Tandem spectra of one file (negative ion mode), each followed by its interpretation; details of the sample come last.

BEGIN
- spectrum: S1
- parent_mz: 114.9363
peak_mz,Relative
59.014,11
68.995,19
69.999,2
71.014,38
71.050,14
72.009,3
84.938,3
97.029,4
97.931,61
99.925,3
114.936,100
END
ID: No formula scored well. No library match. The spectrum may be mixed. RT 96 s. Collision energy 35.

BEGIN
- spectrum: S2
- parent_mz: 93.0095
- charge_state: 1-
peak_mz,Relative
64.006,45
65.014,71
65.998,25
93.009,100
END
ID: [M-H]- of C4H2N2O; best candidate, uncertain: 2-(hydroxymethylidene)propanedinitrile, N#CC(C#N)=CO. RT 96 s. Collision energy 35.
Structure candidates for C4H2N2O [M-H]-, most likely first: 0.52 2-(hydroxymethylidene)propanedinitrile, N#CC(C#N)=CO | 0.48 other
Peak assignments: m/z 93.009 C4HN2O- (precursor) | m/z 65.998 C3NO- (HCN lost) | m/z 65.014 C3HN2- (CO lost) | m/z 64.006 C3N2-•

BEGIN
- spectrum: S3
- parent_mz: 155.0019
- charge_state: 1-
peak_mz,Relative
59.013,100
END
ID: Ion formula probably C3H7O5S-. This spectrum alone may not be enough to confirm it. RT 97 s. Collision energy 35.
Structure candidates for C3H8O5S [M-H]-, most likely first: 0.45 LLQ, O=S(=O)(O)CC(O)CO | 0.03 2,2-dihydroxypropane-1-sulfonic acid, CC(O)(O)CS(=O)(=O)O | 0.52 other
Peak assignments: m/z 59.013 C2H3O2- (CH4O3S lost)

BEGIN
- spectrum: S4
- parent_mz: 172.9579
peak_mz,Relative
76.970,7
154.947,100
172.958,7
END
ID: Likely inorganic or metal-containing ion. RT 97 s. Collision energy 35.

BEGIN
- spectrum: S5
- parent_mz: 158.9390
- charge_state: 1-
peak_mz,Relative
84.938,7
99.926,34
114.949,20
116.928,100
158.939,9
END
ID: Likely inorganic or metal-containing ion. RT 98 s. Collision energy 35.

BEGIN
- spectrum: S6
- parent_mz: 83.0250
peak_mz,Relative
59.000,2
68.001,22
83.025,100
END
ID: Likely formula C3H4N2O ([M-H]-, ion C3H3N2O-). This scan alone may not settle the call. RT 98 s. Collision energy 35.
Structure candidates for C3H4N2O [M-H]-, most likely first: 0.26 1,3-Dihydroimidazol-2-one, O=c1[nH]cc[nH]1 | 0.74 other
Peak assignments: m/z 83.025 C3H3N2O- (precursor) | m/z 68.001 C2N2O-•

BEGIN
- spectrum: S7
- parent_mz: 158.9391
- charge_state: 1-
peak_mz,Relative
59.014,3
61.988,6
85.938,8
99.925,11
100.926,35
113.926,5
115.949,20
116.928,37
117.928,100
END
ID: Likely inorganic or metal-containing ion. RT 98 s. Collision energy 35.

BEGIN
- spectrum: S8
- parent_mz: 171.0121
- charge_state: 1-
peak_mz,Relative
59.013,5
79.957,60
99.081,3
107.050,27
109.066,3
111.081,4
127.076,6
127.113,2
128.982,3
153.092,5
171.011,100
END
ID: Candidate ion formulas, none certain: C7H7O3S- 0.95. Top candidate: [M-H]- of C7H8O3S. Assuming C7H7O3S-: assigned ions: 107.050 C7H7O-, 59.013 C2H3O2-. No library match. The spectrum may be mixed. RT 98 s. Collision energy 35.

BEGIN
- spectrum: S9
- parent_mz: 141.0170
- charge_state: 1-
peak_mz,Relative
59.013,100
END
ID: Likely formula C4H8O4 ([M+Na-2H]-, ion C4H6NaO4-). Another ion of the same compound would help confirm this. RT 99 s. Collision energy 35.
Peak assignments: m/z 59.013 C2H3O2- (C2H3NaO2 lost)

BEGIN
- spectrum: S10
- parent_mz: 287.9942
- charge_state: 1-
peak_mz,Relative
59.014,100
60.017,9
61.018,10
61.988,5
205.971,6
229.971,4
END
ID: Small ions: 59.014 C2H3O2-. Candidate ion formulas, none certain: C8H8N3O5P2- 0.15. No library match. RT 99 s. Collision energy 35.

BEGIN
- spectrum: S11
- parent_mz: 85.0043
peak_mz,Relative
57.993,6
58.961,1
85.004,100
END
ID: Likely formula C2H2N2O2 ([M-H]-, ion C2HN2O2-). This scan alone may not settle the call. RT 100 s. Collision energy 35.
Peak assignments: m/z 85.004 C2HN2O2- (precursor) | m/z 57.993 CNO2- (HCN lost)

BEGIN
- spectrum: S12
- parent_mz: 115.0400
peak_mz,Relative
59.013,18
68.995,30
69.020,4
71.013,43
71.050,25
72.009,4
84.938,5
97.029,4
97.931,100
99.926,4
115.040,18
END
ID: The ion is C5H7O3-. The spectrum may be mixed. RT 100 s. Collision energy 35.

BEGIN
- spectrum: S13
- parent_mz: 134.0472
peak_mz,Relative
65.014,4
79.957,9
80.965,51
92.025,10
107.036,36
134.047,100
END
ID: The ion is C5H4N5-. This scan alone may not settle the call. RT 100 s. Collision energy 35.

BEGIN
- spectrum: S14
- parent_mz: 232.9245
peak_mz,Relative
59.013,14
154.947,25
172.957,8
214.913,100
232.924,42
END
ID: Likely inorganic or metal-containing ion. RT 100 s. Collision energy 35.

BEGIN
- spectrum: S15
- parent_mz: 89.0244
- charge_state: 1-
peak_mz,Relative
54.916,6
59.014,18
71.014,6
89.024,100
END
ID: Likely formula C3H6O3 ([M-H]-, ion C3H5O3-). RT 100 s. Collision energy 35.
Structure candidates for C3H6O3 [M-H]-, most likely first: 0.26 cyclopropane-1,1,2-triol, OC1CC1(O)O | 0.12 3-(hydroxymethyl)oxiran-2-ol, OCC1OC1O | 0.11 Dihydroxyacetone, O=C(CO)CO | 0.51 other
Peak assignments: m/z 89.024 C3H5O3- (precursor) | m/z 71.014 C3H3O2- (H2O lost) | m/z 59.014 C2H3O2- (CH2O lost)

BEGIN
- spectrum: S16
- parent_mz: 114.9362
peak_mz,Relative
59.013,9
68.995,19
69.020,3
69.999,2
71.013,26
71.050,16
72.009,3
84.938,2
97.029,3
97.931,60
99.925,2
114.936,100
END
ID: No formula scored well. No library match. The spectrum may be mixed. RT 101 s. Collision energy 35.

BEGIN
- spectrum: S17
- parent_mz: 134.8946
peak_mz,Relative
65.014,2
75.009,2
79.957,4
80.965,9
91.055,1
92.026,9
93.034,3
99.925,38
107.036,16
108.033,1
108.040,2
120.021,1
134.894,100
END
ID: No formula scored well. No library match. RT 101 s. Collision energy 35.

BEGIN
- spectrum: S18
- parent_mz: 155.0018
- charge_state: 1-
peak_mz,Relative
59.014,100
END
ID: Ion formula probably C3H7O5S-. This spectrum alone may not be enough to confirm it. RT 101 s. Collision energy 35.
Structure candidates for C3H8O5S [M-H]-, most likely first: 0.45 LLQ, O=S(=O)(O)CC(O)CO | 0.03 2,2-dihydroxypropane-1-sulfonic acid, CC(O)(O)CS(=O)(=O)O | 0.52 other
Peak assignments: m/z 59.014 C2H3O2- (CH4O3S lost)

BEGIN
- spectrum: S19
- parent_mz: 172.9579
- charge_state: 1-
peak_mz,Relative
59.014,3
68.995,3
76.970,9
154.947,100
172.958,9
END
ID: Likely inorganic or metal-containing ion. RT 101 s. Collision energy 35.

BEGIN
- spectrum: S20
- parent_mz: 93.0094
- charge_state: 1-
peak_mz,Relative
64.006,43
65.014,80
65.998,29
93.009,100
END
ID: [M-H]- of C4H2N2O; best candidate, uncertain: 2-(hydroxymethylidene)propanedinitrile, N#CC(C#N)=CO. RT 102 s. Collision energy 35.
Structure candidates for C4H2N2O [M-H]-, most likely first: 0.52 2-(hydroxymethylidene)propanedinitrile, N#CC(C#N)=CO | 0.48 other
Peak assignments: m/z 93.009 C4HN2O- (precursor) | m/z 65.998 C3NO- (HCN lost) | m/z 65.014 C3HN2- (CO lost) | m/z 64.006 C3N2-•

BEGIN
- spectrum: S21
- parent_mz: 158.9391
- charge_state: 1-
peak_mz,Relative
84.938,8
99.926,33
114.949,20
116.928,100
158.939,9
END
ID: Likely inorganic or metal-containing ion. RT 102 s. Collision energy 35.

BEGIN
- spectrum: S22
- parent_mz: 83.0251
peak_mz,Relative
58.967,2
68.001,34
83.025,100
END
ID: Likely formula C3H4N2O ([M-H]-, ion C3H3N2O-). This scan alone may not settle the call. RT 102 s. Collision energy 35.
Structure candidates for C3H4N2O [M-H]-, most likely first: 0.13 1,3-Dihydroimidazol-2-one, O=c1[nH]cc[nH]1 | 0.87 other
Peak assignments: m/z 83.025 C3H3N2O- (precursor) | m/z 68.001 C2N2O-•

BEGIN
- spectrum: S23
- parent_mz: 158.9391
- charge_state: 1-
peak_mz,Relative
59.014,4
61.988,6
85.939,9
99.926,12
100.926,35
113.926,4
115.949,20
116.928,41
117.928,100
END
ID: Likely inorganic or metal-containing ion. RT 103 s. Collision energy 35.

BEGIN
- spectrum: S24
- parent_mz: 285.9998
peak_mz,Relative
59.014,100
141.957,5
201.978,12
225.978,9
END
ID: Small ions: 59.014 C2H3O2-. Candidate ion formulas, none certain: C6H10ClN3O6P- 0.08. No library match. RT 103 s. Collision energy 35.

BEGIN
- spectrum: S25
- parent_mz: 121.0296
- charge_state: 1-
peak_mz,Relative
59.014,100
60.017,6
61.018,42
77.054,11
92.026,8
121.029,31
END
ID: Likely formula C7H6O2 ([M-H]-, ion C7H5O2-). RT 104 s. Collision energy 35.

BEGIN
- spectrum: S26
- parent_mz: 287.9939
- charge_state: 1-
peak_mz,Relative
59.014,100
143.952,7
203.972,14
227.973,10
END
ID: Small ions: 59.014 C2H3O2-. Candidate ion formulas, none certain: C8H6N3O7S- 0.08. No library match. RT 104 s. Collision energy 35.

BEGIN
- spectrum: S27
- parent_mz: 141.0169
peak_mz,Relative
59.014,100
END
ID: Likely formula C4H8O4 ([M+Na-2H]-, ion C4H6NaO4-). Another ion of the same compound would help confirm this. RT 104 s. Collision energy 35.
Peak assignments: m/z 59.014 C2H3O2- (C2H3NaO2 lost)

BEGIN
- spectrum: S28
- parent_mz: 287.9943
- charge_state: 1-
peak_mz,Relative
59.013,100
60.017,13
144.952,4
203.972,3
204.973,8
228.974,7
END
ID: Small ions: 59.013 C2H3O2-. Candidate ion formulas, none certain: C8H8N3O5P2- 0.24. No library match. RT 105 s. Collision energy 35.

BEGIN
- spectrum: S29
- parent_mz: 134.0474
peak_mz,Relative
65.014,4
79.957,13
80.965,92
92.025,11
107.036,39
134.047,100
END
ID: The ion is C5H4N5-. RT 105 s. Collision energy 35.

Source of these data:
Organism: Homo sapiens
Acquired on: Thermo Orbitrap Fusion Lumos Tribrid
Clinical group: leukemia
Material: pre-infusion CD19 CAR-T cells
Method: HILIC negative mode
This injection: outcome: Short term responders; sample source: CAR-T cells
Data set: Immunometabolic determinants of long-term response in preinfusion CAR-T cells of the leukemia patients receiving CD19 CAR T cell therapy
